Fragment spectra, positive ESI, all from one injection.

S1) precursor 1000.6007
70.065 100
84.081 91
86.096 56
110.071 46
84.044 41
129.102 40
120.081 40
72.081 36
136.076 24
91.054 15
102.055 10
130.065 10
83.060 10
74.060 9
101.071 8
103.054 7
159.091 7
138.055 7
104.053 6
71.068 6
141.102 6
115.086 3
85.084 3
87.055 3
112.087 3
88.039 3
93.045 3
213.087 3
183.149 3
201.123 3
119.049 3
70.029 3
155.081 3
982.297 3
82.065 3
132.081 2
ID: Fragments with one fitting formula: 159.091 C10H11N2+, 141.102 C7H13N2O+, 138.055 C7H8NO2+, 136.076 C8H10NO+, 130.065 C9H8N+, 129.102 C6H13N2O+, 120.081 C8H10N+, 110.071 C5H8N3+, 103.054 C8H7+, 102.055 C4H8NO2+, 101.071 C4H9N2O+, 91.054 C7H7+, 86.096 C5H12N+, 84.081 C5H10N+, 84.044 C4H6NO+, 83.060 C4H7N2+, 74.060 C3H8NO+, 72.081 C4H10N+, 70.065 C4H8N+. Often a marker: 136.076 (tyrosine immonium), 120.081 (phenylalanine immonium), 110.071 (histidine immonium); isomers are possible. No confident formula. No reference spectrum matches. Eluted at 162 s.

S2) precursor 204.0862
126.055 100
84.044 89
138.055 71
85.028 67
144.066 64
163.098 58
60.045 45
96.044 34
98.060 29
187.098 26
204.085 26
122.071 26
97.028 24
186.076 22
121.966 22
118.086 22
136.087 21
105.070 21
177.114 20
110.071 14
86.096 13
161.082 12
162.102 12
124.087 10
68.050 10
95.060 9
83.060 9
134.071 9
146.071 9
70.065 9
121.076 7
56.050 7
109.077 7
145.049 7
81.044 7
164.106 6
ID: [M+H-H2O]+ of C8H15NO6; best candidate, uncertain: N-acetylglucosamine, CC(=O)NC1C(O)OC(CO)C(O)C1O. Eluted at 229 s.
Peaks: 204.085 = C8H14NO5+ precursor; 186.076 = C8H12NO4+ (H2O lost); 161.082 = C7H13O4+ (HNCO lost); 145.049 = C6H9O4+ (C2H5NO lost); 144.066 = C6H10NO3+ (C2H4O2 lost); 138.055 = C7H8NO2+ (CH6O3 lost); 126.055 = C6H8NO2+ (C2H6O3 lost); 118.086 = C5H12NO2+ (C3H2O3 lost); 98.060 = C5H8NO+; 97.028 = C5H5O2+; 96.044 = C5H6NO+; 86.096 = C5H12N+; 85.028 = C4H5O2+; 84.044 = C4H6NO+; 70.065 = C4H8N+; 68.050 = C4H6N+; 60.045 = C2H6NO+; 56.050 = C3H6N+
Structure candidates, most likely first: N-acetylglucosamine, CC(=O)NC1C(O)OC(CO)C(O)C1O as [M+H-H2O]+, p=0.55; N-Acetyl-glucopyranosylamine, CC(=O)NC1OC(CO)C(O)C(O)C1O as [M+H-H2O]+, p=0.09; CC1=NC2C(O1)OC(CO)C(O)C2O as [M+H]+, p=0.03; other, p=0.33

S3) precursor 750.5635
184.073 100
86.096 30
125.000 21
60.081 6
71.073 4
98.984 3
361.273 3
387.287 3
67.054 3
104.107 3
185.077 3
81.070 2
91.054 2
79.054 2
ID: The ion is C40H81NO9P+. Class: Glycerophospholipids. Eluted at 197 s.
Peaks: 184.073 = C5H15NO4P+; 125.000 = C2H6O4P+; 86.096 = C5H12N+; 60.081 = C3H10N+

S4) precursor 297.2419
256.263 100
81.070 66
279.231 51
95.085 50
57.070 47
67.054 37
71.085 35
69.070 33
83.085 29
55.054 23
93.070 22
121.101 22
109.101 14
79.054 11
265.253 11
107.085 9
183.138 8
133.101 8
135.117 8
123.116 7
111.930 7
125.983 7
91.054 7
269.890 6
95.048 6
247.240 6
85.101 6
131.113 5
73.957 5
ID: The ion is C18H33O3+. Eluted at 205 s.
Peaks: 279.231 = C18H31O2+ (H2O lost); 183.138 = C11H19O2+; 135.117 = C10H15+; 133.101 = C10H13+; 123.116 = C9H15+; 121.101 = C9H13+; 109.101 = C8H13+; 107.085 = C8H11+; 95.085 = C7H11+; 95.048 = C6H7O+; 93.070 = C7H9+; 91.054 = C7H7+; 85.101 = C6H13+; 83.085 = C6H11+; 81.070 = C6H9+; 79.054 = C6H7+; 71.085 = C5H11+; 69.070 = C5H9+; 67.054 = C5H7+; 57.070 = C4H9+; 55.054 = C4H7+

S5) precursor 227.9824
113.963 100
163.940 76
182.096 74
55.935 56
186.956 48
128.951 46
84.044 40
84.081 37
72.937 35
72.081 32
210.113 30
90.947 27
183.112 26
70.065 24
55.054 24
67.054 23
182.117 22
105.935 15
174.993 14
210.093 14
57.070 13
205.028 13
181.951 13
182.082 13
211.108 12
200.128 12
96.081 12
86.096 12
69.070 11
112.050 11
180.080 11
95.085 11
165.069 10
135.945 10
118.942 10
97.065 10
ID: Likely inorganic or metal-containing ion. Eluted at 136 s.

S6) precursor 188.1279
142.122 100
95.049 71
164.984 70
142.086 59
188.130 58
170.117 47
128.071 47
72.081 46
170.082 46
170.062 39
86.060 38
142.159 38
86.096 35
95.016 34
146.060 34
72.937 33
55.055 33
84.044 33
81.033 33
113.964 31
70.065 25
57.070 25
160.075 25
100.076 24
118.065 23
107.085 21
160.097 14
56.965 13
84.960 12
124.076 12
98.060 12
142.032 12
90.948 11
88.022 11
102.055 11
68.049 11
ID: Precursor loses H2O to 170.117, C2H4 to 160.097, CH2O2 to 142.122, C2H6O to 142.086. Fragments with one fitting formula: 160.097 C7H14NO3+, 142.122 C8H16NO+, 142.086 C7H12NO2+, 128.071 C6H10NO2+, 102.055 C4H8NO2+, 100.076 C5H10NO+, 98.060 C5H8NO+, 86.096 C5H12N+, 86.060 C4H8NO+, 84.044 C4H6NO+, 72.081 C4H10N+, 70.065 C4H8N+, 68.049 C4H6N+, 57.070 C4H9+, 55.055 C4H7+. Often a marker: 86.096 (leucine or isoleucine immonium), 84.044 (glutamate or glutamine fragment), 70.065 (proline immonium); isomers are possible. No confident formula. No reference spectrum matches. Eluted at 142 s.

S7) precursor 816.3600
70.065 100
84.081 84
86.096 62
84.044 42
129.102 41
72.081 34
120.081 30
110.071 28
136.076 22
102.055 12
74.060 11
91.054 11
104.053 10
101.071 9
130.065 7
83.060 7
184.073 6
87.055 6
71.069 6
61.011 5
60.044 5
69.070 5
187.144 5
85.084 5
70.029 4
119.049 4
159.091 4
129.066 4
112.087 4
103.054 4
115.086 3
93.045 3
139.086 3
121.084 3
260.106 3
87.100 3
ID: Fragments with one fitting formula: 136.076 C8H10NO+, 130.065 C9H8N+, 129.102 C6H13N2O+, 120.081 C8H10N+, 110.071 C5H8N3+, 102.055 C4H8NO2+, 101.071 C4H9N2O+, 91.054 C7H7+, 87.055 C3H7N2O+, 86.096 C5H12N+, 84.081 C5H10N+, 84.044 C4H6NO+, 83.060 C4H7N2+, 74.060 C3H8NO+, 72.081 C4H10N+, 70.065 C4H8N+, 60.044 C2H6NO+. Often a marker: 136.076 (tyrosine immonium), 120.081 (phenylalanine immonium), 110.071 (histidine immonium); isomers are possible. No confident formula. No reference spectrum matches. Eluted at 158 s.

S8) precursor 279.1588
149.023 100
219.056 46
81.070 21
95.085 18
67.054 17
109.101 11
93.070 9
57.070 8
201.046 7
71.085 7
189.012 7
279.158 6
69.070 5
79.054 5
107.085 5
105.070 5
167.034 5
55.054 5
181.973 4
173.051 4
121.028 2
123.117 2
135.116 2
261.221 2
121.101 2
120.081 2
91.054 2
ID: Likely formula C16H22O4 ([M+H]+, ion C16H23O4+). Class: Benzene and substituted derivatives. Eluted at 147 s.
Peaks: 279.158 = C16H23O4+ precursor; 167.034 = C8H7O4+; 149.023 = C8H5O3+; 109.101 = C8H13+; 107.085 = C8H11+; 105.070 = C8H9+; 95.085 = C7H11+; 93.070 = C7H9+; 81.070 = C6H9+; 79.054 = C6H7+; 71.085 = C5H11+; 69.070 = C5H9+; 67.054 = C5H7+; 57.070 = C4H9+; 55.054 = C4H7+
Structure candidates for C16H22O4 [M+H]+, most likely first: Dibutyl phthalate, CCCCOC(=O)c1ccccc1C(=O)OCCCC, p=0.30; Diisobutyl phthalate, CC(C)COC(=O)c1ccccc1C(=O)OCC(C)C, p=0.06; other, p=0.64

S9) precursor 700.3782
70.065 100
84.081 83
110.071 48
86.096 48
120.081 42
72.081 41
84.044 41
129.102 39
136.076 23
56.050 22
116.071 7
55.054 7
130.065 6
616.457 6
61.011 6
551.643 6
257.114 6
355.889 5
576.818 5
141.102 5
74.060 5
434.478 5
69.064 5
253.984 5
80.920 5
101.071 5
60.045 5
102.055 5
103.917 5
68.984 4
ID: Fragments with one fitting formula: 141.102 C7H13N2O+, 136.076 C8H10NO+, 130.065 C9H8N+, 129.102 C6H13N2O+, 120.081 C8H10N+, 116.071 C5H10NO2+, 110.071 C5H8N3+, 86.096 C5H12N+, 84.081 C5H10N+, 84.044 C4H6NO+, 74.060 C3H8NO+, 72.081 C4H10N+, 70.065 C4H8N+, 56.050 C3H6N+, 55.054 C4H7+. Often a marker: 136.076 (tyrosine immonium), 120.081 (phenylalanine immonium), 110.071 (histidine immonium); isomers are possible. Candidate ion formulas, none certain: C37H54N3O10+ (score 0.10, explains 85%). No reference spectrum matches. Eluted at 150 s.

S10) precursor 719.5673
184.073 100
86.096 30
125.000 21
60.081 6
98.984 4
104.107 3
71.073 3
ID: Likely formula C39H79N2O7P ([M+H]+, ion C39H80N2O7P+). Eluted at 171 s.
Peaks: 184.073 = C5H15NO4P+; 125.000 = C2H6O4P+; 86.096 = C5H12N+; 60.081 = C3H10N+

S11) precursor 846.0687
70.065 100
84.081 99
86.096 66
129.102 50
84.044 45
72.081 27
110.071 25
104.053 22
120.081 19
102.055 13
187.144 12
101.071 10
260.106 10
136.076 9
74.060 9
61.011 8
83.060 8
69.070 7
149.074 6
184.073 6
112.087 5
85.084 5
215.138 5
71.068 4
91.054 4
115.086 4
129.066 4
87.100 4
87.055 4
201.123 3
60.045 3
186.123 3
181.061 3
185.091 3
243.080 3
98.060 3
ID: Fragments with one fitting formula: 136.076 C8H10NO+, 129.102 C6H13N2O+, 120.081 C8H10N+, 110.071 C5H8N3+, 102.055 C4H8NO2+, 101.071 C4H9N2O+, 86.096 C5H12N+, 84.081 C5H10N+, 84.044 C4H6NO+, 83.060 C4H7N2+, 74.060 C3H8NO+, 72.081 C4H10N+, 70.065 C4H8N+, 69.070 C5H9+. Often a marker: 120.081 (phenylalanine immonium), 110.071 (histidine immonium), 84.081 (lysine or pipecolate immonium); isomers are possible. No confident formula. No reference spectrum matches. Eluted at 167 s.

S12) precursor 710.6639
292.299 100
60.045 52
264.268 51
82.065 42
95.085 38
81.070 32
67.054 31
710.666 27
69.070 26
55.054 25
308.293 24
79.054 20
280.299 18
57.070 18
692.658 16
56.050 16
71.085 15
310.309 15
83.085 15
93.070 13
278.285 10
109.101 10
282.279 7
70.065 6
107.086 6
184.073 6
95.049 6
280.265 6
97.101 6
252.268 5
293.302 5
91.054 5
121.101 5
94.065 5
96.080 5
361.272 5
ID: Tentative composition C44H88NO5+. Eluted at 223 s.
Peaks: 710.666 = C44H88NO5+ precursor; 310.309 = C20H40NO+; 308.293 = C20H38NO+; 292.299 = C20H38N+; 282.279 = C18H36NO+; 280.299 = C19H38N+; 264.268 = C18H34N+; 252.268 = C17H34N+; 121.101 = C9H13+; 109.101 = C8H13+; 107.086 = C8H11+; 97.101 = C7H13+; 96.080 = C6H10N+; 95.085 = C7H11+; 95.049 = C6H7O+; 94.065 = C6H8N+; 93.070 = C7H9+; 91.054 = C7H7+; 83.085 = C6H11+; 82.065 = C5H8N+; 81.070 = C6H9+; 79.054 = C6H7+; 71.085 = C5H11+; 70.065 = C4H8N+; 69.070 = C5H9+; 67.054 = C5H7+; 60.045 = C2H6NO+; 57.070 = C4H9+; 56.050 = C3H6N+; 55.054 = C4H7+

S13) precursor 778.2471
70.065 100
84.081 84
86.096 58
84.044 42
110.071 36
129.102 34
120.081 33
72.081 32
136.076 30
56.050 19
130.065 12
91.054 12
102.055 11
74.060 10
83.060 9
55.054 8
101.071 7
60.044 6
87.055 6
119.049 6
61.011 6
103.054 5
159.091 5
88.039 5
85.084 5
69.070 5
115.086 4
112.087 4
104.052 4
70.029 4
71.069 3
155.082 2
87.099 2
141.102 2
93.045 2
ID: Fragments with one fitting formula: 159.091 C10H11N2+, 136.076 C8H10NO+, 130.065 C9H8N+, 129.102 C6H13N2O+, 120.081 C8H10N+, 110.071 C5H8N3+, 103.054 C8H7+, 102.055 C4H8NO2+, 101.071 C4H9N2O+, 91.054 C7H7+, 87.055 C3H7N2O+, 86.096 C5H12N+, 84.081 C5H10N+, 84.044 C4H6NO+, 83.060 C4H7N2+, 74.060 C3H8NO+, 72.081 C4H10N+, 70.065 C4H8N+, 60.044 C2H6NO+, 56.050 C3H6N+, 55.054 C4H7+. Often a marker: 136.076 (tyrosine immonium), 120.081 (phenylalanine immonium), 110.071 (histidine immonium); isomers are possible. No confident formula. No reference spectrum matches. Eluted at 157 s.

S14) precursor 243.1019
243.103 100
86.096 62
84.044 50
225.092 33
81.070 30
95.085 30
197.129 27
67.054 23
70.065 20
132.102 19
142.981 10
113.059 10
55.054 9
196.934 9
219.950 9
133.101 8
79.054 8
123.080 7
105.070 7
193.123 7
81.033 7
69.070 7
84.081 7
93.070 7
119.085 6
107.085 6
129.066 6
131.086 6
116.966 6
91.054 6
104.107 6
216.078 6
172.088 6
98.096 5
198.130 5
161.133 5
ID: Precursor loses H2O to 225.092. Fragments with one fitting formula: 133.101 C10H13+, 132.102 C6H14NO2+, 131.086 C10H11+, 123.080 C8H11O+, 119.085 C9H11+, 107.085 C8H11+, 105.070 C8H9+, 104.107 C5H14NO+, 98.096 C6H12N+, 95.085 C7H11+, 93.070 C7H9+, 91.054 C7H7+, 86.096 C5H12N+, 84.081 C5H10N+, 84.044 C4H6NO+, 81.070 C6H9+, 81.033 C5H5O+, 79.054 C6H7+, 70.065 C4H8N+, 69.070 C5H9+, 67.054 C5H7+, 55.054 C4H7+. Often a marker: 86.096 (leucine or isoleucine immonium), 84.044 (glutamate or glutamine fragment), 70.065 (proline immonium); isomers are possible. No confident formula. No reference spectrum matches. Eluted at 138 s.

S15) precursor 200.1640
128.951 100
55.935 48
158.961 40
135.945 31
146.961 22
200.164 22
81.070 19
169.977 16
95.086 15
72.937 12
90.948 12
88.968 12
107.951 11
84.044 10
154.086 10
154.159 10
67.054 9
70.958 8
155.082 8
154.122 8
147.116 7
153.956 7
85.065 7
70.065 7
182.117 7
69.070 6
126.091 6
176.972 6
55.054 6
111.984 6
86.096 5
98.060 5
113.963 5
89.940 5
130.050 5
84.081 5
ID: The ion is C11H22NO2+. This scan alone may not settle the call. Some main peaks are unassigned, so the spectrum may be mixed. Eluted at 156 s.

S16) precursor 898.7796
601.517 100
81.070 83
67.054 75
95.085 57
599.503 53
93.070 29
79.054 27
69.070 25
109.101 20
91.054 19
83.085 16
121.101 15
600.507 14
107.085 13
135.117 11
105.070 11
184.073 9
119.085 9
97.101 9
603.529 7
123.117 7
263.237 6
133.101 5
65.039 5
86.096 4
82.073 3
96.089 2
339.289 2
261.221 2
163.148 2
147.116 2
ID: Tentative composition C57H104NO6+. Eluted at 239 s.
Peaks: 601.517 = C39H69O4+; 599.503 = C39H67O4+; 263.237 = C18H31O+; 135.117 = C10H15+; 133.101 = C10H13+; 123.117 = C9H15+; 121.101 = C9H13+; 119.085 = C9H11+; 109.101 = C8H13+; 107.085 = C8H11+; 105.070 = C8H9+; 97.101 = C7H13+; 95.085 = C7H11+; 93.070 = C7H9+; 91.054 = C7H7+; 83.085 = C6H11+; 81.070 = C6H9+; 79.054 = C6H7+; 69.070 = C5H9+; 67.054 = C5H7+; 65.039 = C5H5+

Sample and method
Acquired on: Q Exactive
Run type: blank
Method: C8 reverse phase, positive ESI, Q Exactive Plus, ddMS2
Dataset: Mice GIMap Stomach Positive
Repository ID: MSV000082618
